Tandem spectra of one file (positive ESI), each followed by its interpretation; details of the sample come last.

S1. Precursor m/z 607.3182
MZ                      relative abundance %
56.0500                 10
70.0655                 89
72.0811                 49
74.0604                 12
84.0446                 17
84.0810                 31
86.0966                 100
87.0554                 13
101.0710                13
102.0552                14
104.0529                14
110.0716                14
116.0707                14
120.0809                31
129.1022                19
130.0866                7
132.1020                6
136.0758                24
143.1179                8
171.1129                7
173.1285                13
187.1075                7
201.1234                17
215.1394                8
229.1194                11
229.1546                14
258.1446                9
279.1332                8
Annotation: Fragments with one fitting formula: 130.0866 C6H12NO2+, 116.0707 C5H10NO2+, 102.0552 C4H8NO2+, 101.0710 C4H9N2O+, 87.0554 C3H7N2O+, 86.0966 C5H12N+, 84.0810 C5H10N+, 84.0446 C4H6NO+, 74.0604 C3H8NO+, 72.0811 C4H10N+, 70.0655 C4H8N+, 56.0500 C3H6N+. Commonly read as 86.0966 (leucine or isoleucine immonium), 84.0810 (lysine or pipecolate immonium), 84.0446 (glutamate or glutamine fragment), though other structures fit. No formula scored well. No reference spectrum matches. Retention time: 2.2 min.

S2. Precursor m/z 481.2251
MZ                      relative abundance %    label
56.0500                 7                       C3H6N+
60.0449                 10                      C2H6NO+
70.0655                 50                      C4H8N+
72.0811                 75                      C4H10N+
74.0603                 11                      C3H8NO+
84.0446                 19                      C4H6NO+
84.0810                 29                      C5H10N+
86.0966                 100                     C5H12N+
87.0554                 11                      C3H7N2O+
102.0551                17                      C4H8NO2+
104.0528                9
110.0714                19                      C5H8N3+
116.0708                13                      C5H10NO2+
120.0809                43
129.1024                22
130.0865                8                       C6H12NO2+
132.1019                10                      C6H14NO2+
136.0758                32                      C8H10NO+
143.0817                9                       C6H11N2O2+
159.1130                63                      C7H15N2O2+
166.0864                27                      C9H12NO2+
173.1288                11                      C8H17N2O2+
187.1079                27                      C8H15N2O3+
193.0973                13                      C10H13N2O2+
197.1284                7                       C10H17N2O2+
201.1235                11                      C9H17N2O3+
231.1134                15                      C13H15N2O2+
277.1182                33                      C14H17N2O4+
Annotation: C22H33N4O8+; most likely C22H32N4O8 as [M+H]+. No structure assigned. Likely class: Polypeptides. Retention time: 2.2 min.

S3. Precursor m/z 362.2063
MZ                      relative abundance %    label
56.0500                 5                       C3H6N+
70.0655                 100                     C4H8N+
72.0811                 32                      C4H10N+
84.0809                 7                       C5H10N+
86.0966                 36                      C5H12N+
87.0998                 6
104.0529                14
116.0708                8                       C5H10NO2+
120.0808                18
129.1023                5
150.0915                6                       C9H12NO+
155.1180                12                      C8H15N2O+
169.1337                33                      C9H17N2O+ loss of C10H11NO3
172.1156                9
186.1124                5                       C9H16NO3+ loss of C10H12N2O
197.1286                19                      C10H17N2O2+ loss of C9H11NO2
201.1234                5                       C9H17N2O3+ loss of C10H11NO
202.1268                6
203.1212                8
215.1393                12                      C10H19N2O3+ loss of C9H9NO
217.1368                20
231.1703                8                       C11H23N2O3+ loss of C8H5NO
245.1313                7
263.1390                39                      C14H19N2O3+ loss of C5H9NO
264.1423                6
309.1803                15                      C16H25N2O4+ loss of C3H3N
318.1598                4
362.2086                9                       C19H28N3O4+ (precursor)
Annotation: C19H28N3O4+; most likely C19H27N3O4 as [M+H]+. No structure assigned. Retention time: 2.2 min.
Structure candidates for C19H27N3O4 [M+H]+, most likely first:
  Pro-Phe-Val, CC(C)C(NC(=O)C(Cc1ccccc1)NC(=O)C1CCCN1)C(=O)O 9%
  Phe-Pro-Val, CC(C)C(NC(=O)C1CCCN1C(=O)C(N)Cc1ccccc1)C(=O)O 3%
  not listed 88%

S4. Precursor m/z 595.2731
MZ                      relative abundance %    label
70.0655                 49                      C4H8N+
72.0811                 43                      C4H10N+
74.0604                 17                      C3H8NO+
84.0445                 17                      C4H6NO+
84.0810                 22                      C5H10N+
86.0966                 100                     C5H12N+
87.0555                 6                       C3H7N2O+
101.0710                6                       C4H9N2O+
102.0551                14                      C4H8NO2+
110.0714                14                      C5H8N3+
116.0708                9                       C5H10NO2+
120.0809                21
129.0661                6                       C5H9N2O2+
129.1024                18
130.0865                8                       C6H12NO2+
132.1019                9                       C6H14NO2+
136.0758                39                      C8H10NO+
141.1024                6                       C7H13N2O+
157.1338                20                      C8H17N2O+
166.0863                13                      C9H12NO2+
171.0770                7                       C7H11N2O3+
185.1286                18                      C9H17N2O2+
186.1235                18                      C8H16N3O2+
187.1081                8                       C8H15N2O3+
201.1233                6                       C9H17N2O3+
214.1187                9                       C9H16N3O3+
217.0822                11
279.1684                6
Annotation: Tentative composition C23H43N6O10S+. Another ion of the same compound would help confirm this. Retention time: 2.1 min.

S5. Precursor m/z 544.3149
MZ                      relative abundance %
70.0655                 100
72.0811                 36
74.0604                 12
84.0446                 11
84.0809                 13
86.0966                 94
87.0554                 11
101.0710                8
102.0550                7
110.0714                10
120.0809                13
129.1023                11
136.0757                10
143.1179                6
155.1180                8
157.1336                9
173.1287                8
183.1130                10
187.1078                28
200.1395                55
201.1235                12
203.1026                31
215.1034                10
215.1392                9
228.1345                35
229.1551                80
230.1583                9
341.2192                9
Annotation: Fragments with one fitting formula: 102.0550 C4H8NO2+, 101.0710 C4H9N2O+, 87.0554 C3H7N2O+, 86.0966 C5H12N+, 84.0809 C5H10N+, 84.0446 C4H6NO+, 74.0604 C3H8NO+, 72.0811 C4H10N+, 70.0655 C4H8N+. Commonly read as 86.0966 (leucine or isoleucine immonium), 70.0655 (proline immonium), though other structures fit. No formula scored well. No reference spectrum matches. Retention time: 2.2 min.

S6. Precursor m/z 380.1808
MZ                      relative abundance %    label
70.0655                 17                      C4H8N+
72.0811                 41                      C4H10N+
84.0446                 6                       C4H6NO+
84.0810                 11                      C5H10N+
86.0966                 36                      C5H12N+
109.1012                5                       C8H13+
110.0713                4                       C5H8N3+
116.0707                5                       C5H10NO2+
119.0856                7                       C9H11+
120.0809                35
127.0867                11                      C6H11N2O+
129.1023                8
142.0864                9                       C7H12NO2+
155.0429                18
166.0864                19                      C9H12NO2+
169.0976                7                       C8H13N2O2+
187.1079                100                     C8H15N2O3+ loss of C10H11NO3
188.1114                9
215.1030                19                      C9H15N2O4+ loss of C9H11NO2
222.1217                5
227.1799                4                       C17H23+ loss of CH3N3O6
243.1747                6                       C17H23O+ loss of CH3N3O5
268.1267                29
271.1691                13                      C16H21N3O+•
289.1797                10                      C16H23N3O2+•
299.1642                4
317.1747                20                      C17H23N3O3+•
345.1708                7
Annotation: [M+H]+ of C18H25N3O6; a weak lead is Asp-Val-Phe, CC(C)C(NC(=O)C(N)CC(=O)O)C(=O)NC(Cc1ccccc1)C(=O)O or something close to it. Retention time: 2.1 min.
Structure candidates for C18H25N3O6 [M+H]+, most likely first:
  Asp-Val-Phe, CC(C)C(NC(=O)C(N)CC(=O)O)C(=O)NC(Cc1ccccc1)C(=O)O 64%
  not listed 36%

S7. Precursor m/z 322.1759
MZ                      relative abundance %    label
70.0655                 6                       C4H8N+
72.0811                 34                      C4H10N+
84.0809                 5                       C5H10N+
86.0966                 15                      C5H12N+
116.0707                2
120.0808                51
121.0842                5
124.0758                16                      C7H10NO+ loss of C9H14N2O3
129.1023                100
130.1060                6
157.0974                21                      C7H13N2O2+ loss of C9H11NO2
166.0864                36                      C9H12NO2+ loss of C7H12N2O2
167.0900                3
205.0974                2
304.1656                2
322.1759                11                      C16H24N3O4+ (precursor)
Annotation: [M+H]+ of C16H23N3O4; a weak lead is Val-Gly-Phe, CC(C)C(N)C(=O)NCC(=O)NC(Cc1ccccc1)C(=O)O or something close to it. Likely class: Polypeptides. Retention time: 2.1 min.
Structure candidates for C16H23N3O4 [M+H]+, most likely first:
  Val-Gly-Phe, CC(C)C(N)C(=O)NCC(=O)NC(Cc1ccccc1)C(=O)O 67%
  not listed 33%

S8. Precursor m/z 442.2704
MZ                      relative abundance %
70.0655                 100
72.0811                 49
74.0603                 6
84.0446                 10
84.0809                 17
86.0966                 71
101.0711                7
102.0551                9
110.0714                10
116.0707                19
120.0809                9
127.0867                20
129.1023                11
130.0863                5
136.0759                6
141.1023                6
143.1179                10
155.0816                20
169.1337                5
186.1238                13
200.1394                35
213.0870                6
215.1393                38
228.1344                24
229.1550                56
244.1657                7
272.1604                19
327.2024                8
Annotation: Candidate ion formulas, none certain: C25H36N3O4+, score 0.74. Top candidate: [M+H]+ of C25H35N3O4. Under C25H36N3O4+: peaks explained: 272.1604 C12H22N3O4+, 244.1657 C11H22N3O3+, 229.1550 C11H21N2O3+, 228.1344 C10H18N3O3+, 215.1393 C10H19N2O3+, 213.0870 C9H13N2O4+, 200.1394 C9H18N3O2+, 186.1238 C8H16N3O2+, 169.1337 C9H17N2O+, 155.0816 C7H11N2O2+, 143.1179 C7H15N2O+, 141.1023 C7H13N2O+, 136.0759 C8H10NO+, 130.0863 C6H12NO2+, 127.0867 C6H11N2O+, 116.0707 C5H10NO2+, 110.0714 C5H8N3+, 102.0551 C4H8NO2+, 101.0711 C4H9N2O+, 86.0966 C5H12N+, 84.0809 C5H10N+, 84.0446 C4H6NO+, 74.0603 C3H8NO+, 72.0811 C4H10N+, 70.0655 C4H8N+. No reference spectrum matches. Retention time: 2.1 min.

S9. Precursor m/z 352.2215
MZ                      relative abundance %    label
56.0500                 2                       C3H6N+
60.0449                 3                       C2H6NO+
70.0655                 16                      C4H8N+
72.0811                 24                      C4H10N+
84.0446                 4                       C4H6NO+
84.0810                 15                      C5H10N+
86.0966                 37                      C5H12N+
87.0554                 3                       C3H7N2O+
87.0999                 3
104.0532                3
110.0714                3                       C5H8N3+
116.0706                5                       C5H10NO2+
120.0808                16
129.1022                11
130.0863                4                       C6H12NO2+
132.1018                4                       C6H14NO2+
136.0758                10                      C8H10NO+
140.0685                6                       C5H11NNaO2+
147.1130                3                       C6H15N2O2+
150.0526                6                       C6H9NNaO2+
154.0840                14                      C6H13NNaO2+ loss of C10H18N2O2
159.1130                28                      C7H15N2O2+ loss of C9H16NNaO2
166.0864                6                       C9H12NO2+ loss of C7H19N2NaO2
187.1078                8                       C8H15N2O3+ loss of C8H16NNaO
239.1368                42                      C10H20N2NaO3+ loss of C6H11NO
240.1398                5
253.1522                5                       C11H22N2NaO3+ loss of C5H9NO
352.2213                100                     C16H31N3NaO4+ (precursor)
Annotation: C16H31N3NaO4+; most likely C16H31N3O4 as [M+Na]+. No structure assigned. Retention time: 2.1 min.
Structure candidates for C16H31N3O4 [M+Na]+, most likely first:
  Val-Val-Ile, CCC(C)C(NC(=O)C(NC(=O)C(N)C(C)C)C(C)C)C(=O)O 10%
  Val-Val-Leu, CC(C)CC(NC(=O)C(NC(=O)C(N)C(C)C)C(C)C)C(=O)O 3%
  not listed 87%

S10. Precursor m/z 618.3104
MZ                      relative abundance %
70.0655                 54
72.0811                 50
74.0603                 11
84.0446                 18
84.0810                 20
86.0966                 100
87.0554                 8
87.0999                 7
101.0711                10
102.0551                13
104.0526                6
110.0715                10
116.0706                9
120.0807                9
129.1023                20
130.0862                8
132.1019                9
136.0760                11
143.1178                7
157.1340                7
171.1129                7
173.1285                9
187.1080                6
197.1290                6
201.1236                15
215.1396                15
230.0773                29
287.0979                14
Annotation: Fragments with one fitting formula: 157.1340 C8H17N2O+, 136.0760 C8H10NO+, 116.0706 C5H10NO2+, 102.0551 C4H8NO2+, 101.0711 C4H9N2O+, 87.0554 C3H7N2O+, 86.0966 C5H12N+, 84.0810 C5H10N+, 84.0446 C4H6NO+, 74.0603 C3H8NO+, 72.0811 C4H10N+, 70.0655 C4H8N+. Commonly read as 86.0966 (leucine or isoleucine immonium), 84.0810 (lysine or pipecolate immonium), 84.0446 (glutamate or glutamine fragment), though other structures fit. No formula scored well. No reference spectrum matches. Retention time: 2.1 min.

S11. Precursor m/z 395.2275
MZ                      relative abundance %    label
70.0655                 40                      C4H8N+
72.0811                 53                      C4H10N+
74.0605                 7                       C3H8NO+
84.0446                 11                      C4H6NO+
84.0810                 25                      C5H10N+
86.0966                 99                      C5H12N+
102.0549                7                       C4H8NO2+
104.0529                8
110.0714                26                      C5H8N3+
116.0707                11                      C5H10NO2+
120.0809                35
123.0529                11                      C4H8N2NaO+
129.1024                20
130.0867                7                       C6H12NO2+
132.1020                10                      C6H14NO2+
136.0759                39                      C8H10NO+
147.1128                7                       C6H15N2O2+
169.0586                26                      C5H10N2NaO3+
223.1560                10                      C11H19N4O+ loss of C6H13NaO4
235.1441                14                      C13H19N2O2+ loss of C4H13N2NaO3
236.1357                9
251.1507                10
263.1391                7                       C14H19N2O3+ loss of C3H13N2NaO2
264.1319                7                       C11H19N3NaO3+ loss of C6H13NO2
282.1423                76                      C11H21N3NaO4+ loss of C6H11NO
283.1508                8                       C13H24NaO5+ loss of C4H8N4
341.1530                7
395.2271                100                     C17H32N4NaO5+ (precursor)
Annotation: Tentative composition C17H32N4NaO5+. Retention time: 2.2 min.

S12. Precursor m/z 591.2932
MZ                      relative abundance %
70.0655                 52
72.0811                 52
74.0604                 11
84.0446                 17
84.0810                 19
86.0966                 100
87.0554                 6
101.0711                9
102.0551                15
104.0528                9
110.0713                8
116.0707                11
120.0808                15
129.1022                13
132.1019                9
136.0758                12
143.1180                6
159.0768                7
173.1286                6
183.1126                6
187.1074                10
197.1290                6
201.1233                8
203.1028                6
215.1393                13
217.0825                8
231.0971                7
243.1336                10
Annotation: Fragments with one fitting formula: 116.0707 C5H10NO2+, 102.0551 C4H8NO2+, 101.0711 C4H9N2O+, 87.0554 C3H7N2O+, 86.0966 C5H12N+, 84.0810 C5H10N+, 84.0446 C4H6NO+, 74.0604 C3H8NO+, 72.0811 C4H10N+, 70.0655 C4H8N+. Commonly read as 86.0966 (leucine or isoleucine immonium), 84.0810 (lysine or pipecolate immonium), 84.0446 (glutamate or glutamine fragment), though other structures fit. No formula scored well. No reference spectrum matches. Retention time: 2.1 min.

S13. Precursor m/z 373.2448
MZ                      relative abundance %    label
69.0702                 3
70.0655                 13                      C4H8N+
72.0811                 5                       C4H10N+
83.0605                 10                      C4H7N2+
84.0445                 13                      C4H6NO+
84.0809                 6                       C5H10N+
86.0966                 100                     C5H12N+
87.0998                 4
101.0710                6                       C4H9N2O+
102.0550                4
120.0809                3
129.0659                24                      C5H9N2O2+
129.1022                4
132.1020                66                      C6H14NO2+
141.1023                3
169.1336                6                       C9H17N2O+
171.1129                6                       C8H15N2O2+
196.1445                45                      C10H18N3O+ loss of C7H15NO4
197.1286                43                      C10H17N2O2+ loss of C7H16N2O3
198.1320                4
203.1392                3
214.1551                21                      C10H20N3O2+ loss of C7H13NO3
215.1394                15                      C10H19N2O3+ loss of C7H14N2O2
224.1396                13                      C11H18N3O2+ loss of C6H15NO3
225.1235                6                       C11H17N2O3+ loss of C6H16N2O2
228.0480                4
242.1501                9                       C11H20N3O3+ loss of C6H13NO2
355.2343                14                      C17H31N4O4+ loss of H2O
Annotation: [M+H]+ of C17H32N4O5; a weak lead is Gln-Leu-Ile, CCC(C)C(NC(=O)C(CC(C)C)NC(=O)C(N)CCC(N)=O)C(=O)O or something close to it. Retention time: 2.1 min.
Structure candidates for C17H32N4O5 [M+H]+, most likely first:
  Gln-Ile-Leu, CCC(C)C(NC(=O)C(N)CCC(N)=O)C(=O)NC(CC(C)C)C(=O)O 8%
  Gln-Leu-Ile, CCC(C)C(NC(=O)C(CC(C)C)NC(=O)C(N)CCC(N)=O)C(=O)O 5%
  Gln-Leu-Leu, CC(C)CC(NC(=O)C(CC(C)C)NC(=O)C(N)CCC(N)=O)C(=O)O 5%
  not listed 82%

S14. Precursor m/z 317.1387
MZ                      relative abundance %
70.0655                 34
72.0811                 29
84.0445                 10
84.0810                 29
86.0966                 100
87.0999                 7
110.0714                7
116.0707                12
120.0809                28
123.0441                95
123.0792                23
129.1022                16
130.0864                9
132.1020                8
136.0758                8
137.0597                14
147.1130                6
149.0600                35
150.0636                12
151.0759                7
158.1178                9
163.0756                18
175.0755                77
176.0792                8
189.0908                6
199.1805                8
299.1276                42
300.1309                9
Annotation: Neutral losses: H2O to 299.1276. Fragments with one fitting formula: 158.1178 C8H16NO2+, 147.1130 C6H15N2O2+, 116.0707 C5H10NO2+, 86.0966 C5H12N+, 84.0810 C5H10N+, 84.0445 C4H6NO+, 72.0811 C4H10N+, 70.0655 C4H8N+. Commonly read as 86.0966 (leucine or isoleucine immonium), 84.0810 (lysine or pipecolate immonium), 70.0655 (proline immonium), though other structures fit. Candidate ion formulas, none certain: C12H22N4O4P+, score 0.10. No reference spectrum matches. Retention time: 2.1 min.

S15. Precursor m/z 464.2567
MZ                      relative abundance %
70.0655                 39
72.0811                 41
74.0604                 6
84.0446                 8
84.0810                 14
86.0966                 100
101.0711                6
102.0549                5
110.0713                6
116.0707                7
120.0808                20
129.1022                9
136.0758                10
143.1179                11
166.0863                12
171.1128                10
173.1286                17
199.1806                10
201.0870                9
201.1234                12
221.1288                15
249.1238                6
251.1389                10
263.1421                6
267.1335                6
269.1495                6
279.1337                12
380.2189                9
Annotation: Fragments with one fitting formula: 116.0707 C5H10NO2+, 102.0549 C4H8NO2+, 101.0711 C4H9N2O+, 86.0966 C5H12N+, 84.0810 C5H10N+, 84.0446 C4H6NO+, 74.0604 C3H8NO+, 72.0811 C4H10N+, 70.0655 C4H8N+. Commonly read as 86.0966 (leucine or isoleucine immonium), 70.0655 (proline immonium), though other structures fit. Candidate ion formulas, none certain: C24H38N3O4S+, score 0.13. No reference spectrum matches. Retention time: 2.2 min.

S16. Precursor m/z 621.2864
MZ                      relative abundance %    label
56.0500                 6                       C3H6N+
70.0655                 100                     C4H8N+
72.0811                 30                      C4H10N+
74.0604                 7                       C3H8NO+
84.0445                 11                      C4H6NO+
84.0810                 14                      C5H10N+
86.0966                 74                      C5H12N+
87.0554                 5                       C3H7N2O+
87.0999                 5
101.0711                6                       C4H9N2O+
102.0550                13                      C4H8NO2+
104.0530                5
110.0714                10                      C5H8N3+
116.0708                8                       C5H10NO2+
120.0809                11
129.1024                10
136.0758                14                      C8H10NO+
173.1291                8                       C8H17N2O2+
182.0812                11                      C9H12NO3+
185.1650                16                      C10H21N2O+
201.1231                6                       C9H17N2O3+
213.1603                7
215.1393                7                       C10H19N2O3+
230.0779                10
263.1385                6                       C14H19N2O3+
279.1337                62
280.1371                9
343.1627                5
Annotation: Tentative composition C26H42N6NaO10+. Another ion of the same compound would help confirm this. Retention time: 2.1 min.

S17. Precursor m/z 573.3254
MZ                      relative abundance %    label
70.0655                 56                      C4H8N+
72.0811                 60                      C4H10N+
84.0446                 16                      C4H6NO+
84.0809                 17                      C5H10N+
86.0966                 100                     C5H12N+
88.0394                 7                       C3H6NO2+
101.0710                8                       C4H9N2O+
102.0550                14                      C4H8NO2+
110.0715                7                       C5H8N3+
116.0706                7                       C5H10NO2+
120.0809                11
129.1023                13
132.1021                10                      C6H14NO2+
133.0609                10                      C4H9N2O3+
136.0758                20                      C8H10NO+
143.1180                8                       C7H15N2O+
157.1337                17                      C8H17N2O+
167.0815                8                       C8H11N2O2+
185.0923                11                      C8H13N2O3+
185.1286                11                      C9H17N2O2+
185.1648                10                      C10H21N2O+
187.1078                12                      C8H15N2O3+
197.1284                8                       C10H17N2O2+
201.1235                8                       C9H17N2O3+
215.1391                13                      C10H19N2O3+
229.1548                9                       C11H21N2O3+
243.1343                7
244.0924                9                       C9H14N3O5+
Annotation: Tentative composition C25H45N6O9+. This scan alone may not settle the call. Retention time: 2.2 min.

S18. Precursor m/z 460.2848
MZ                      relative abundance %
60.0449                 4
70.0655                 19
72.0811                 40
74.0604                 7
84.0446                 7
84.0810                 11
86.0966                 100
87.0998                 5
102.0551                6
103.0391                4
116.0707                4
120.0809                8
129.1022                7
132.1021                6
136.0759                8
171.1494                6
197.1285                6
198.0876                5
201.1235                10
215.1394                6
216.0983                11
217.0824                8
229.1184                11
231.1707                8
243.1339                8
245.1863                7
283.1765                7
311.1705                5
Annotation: Fragments with one fitting formula: 102.0551 C4H8NO2+, 86.0966 C5H12N+, 84.0810 C5H10N+, 84.0446 C4H6NO+, 74.0604 C3H8NO+, 72.0811 C4H10N+, 70.0655 C4H8N+. Commonly read as 86.0966 (leucine or isoleucine immonium), 70.0655 (proline immonium), though other structures fit. No formula scored well. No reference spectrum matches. Retention time: 2.2 min.

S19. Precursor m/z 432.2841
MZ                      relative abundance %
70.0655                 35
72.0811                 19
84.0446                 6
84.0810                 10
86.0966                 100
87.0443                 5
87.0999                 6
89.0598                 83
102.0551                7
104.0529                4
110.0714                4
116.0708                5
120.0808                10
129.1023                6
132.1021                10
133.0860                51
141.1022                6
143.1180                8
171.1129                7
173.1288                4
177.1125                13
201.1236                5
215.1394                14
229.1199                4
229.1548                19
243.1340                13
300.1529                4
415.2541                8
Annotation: Fragments with one fitting formula: 116.0708 C5H10NO2+, 102.0551 C4H8NO2+, 89.0598 C4H9O2+, 86.0966 C5H12N+, 84.0810 C5H10N+, 84.0446 C4H6NO+, 72.0811 C4H10N+, 70.0655 C4H8N+. Commonly read as 89.0598 (polyethylene glycol unit), 86.0966 (leucine or isoleucine immonium), 70.0655 (proline immonium), though other structures fit. No formula scored well. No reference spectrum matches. Retention time: 2.1 min.

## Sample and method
Organism or sample type: Mus musculus
Instrument: Q Exactive
Method: C18 UHPLC, Q Exactive, positive mode
Strain: C57BL/6N
Material: feces
Dataset: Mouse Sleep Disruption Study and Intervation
